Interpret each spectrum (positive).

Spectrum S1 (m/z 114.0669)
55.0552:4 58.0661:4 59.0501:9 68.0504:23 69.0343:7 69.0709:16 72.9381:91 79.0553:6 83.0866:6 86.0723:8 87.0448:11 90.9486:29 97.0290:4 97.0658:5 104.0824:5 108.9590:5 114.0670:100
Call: Tentative composition C4H8N3O+. RT 2.6 min.

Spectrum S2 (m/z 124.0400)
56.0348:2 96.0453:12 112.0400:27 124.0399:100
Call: Tentative composition C6H6NO2+. This scan alone may not settle the call. Estimated probability 0.86. RT 2.6 min.
Assigned peaks: 124.0399 C6H6NO2+ (precursor); 96.0453 C5H6NO+
Possible structures for C6H5NO2 [M+H]+ (probability): 5-hydroxypyridine-2-carbaldehyde, O=Cc1ccc(O)cn1 8%; 3-hydroxypyridine-2-carbaldehyde, O=Cc1ncccc1O 3%; 4-oxo-1H-pyridine-2-carbaldehyde, O=Cc1cc(=O)cc[nH]1 3%; [1,3]dioxolo[4,5-b]pyridine, c1cnc2c(c1)OCO2 3%; none of these 83%

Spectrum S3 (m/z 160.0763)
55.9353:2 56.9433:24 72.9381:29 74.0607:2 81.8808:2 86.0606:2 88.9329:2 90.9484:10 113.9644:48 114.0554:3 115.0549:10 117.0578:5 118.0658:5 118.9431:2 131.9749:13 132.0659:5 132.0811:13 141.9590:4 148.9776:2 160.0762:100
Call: The ion is C10H10NO+. This scan alone may not settle the call. Much of the strong signal is not assigned to this ion. RT 2.6 min.

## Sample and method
Species: Mus musculus domesticus
MS platform: Q Exactive
Material: serum
Title: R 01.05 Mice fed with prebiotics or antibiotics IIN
Tags: Mice serum, antibiotics, prebiotics
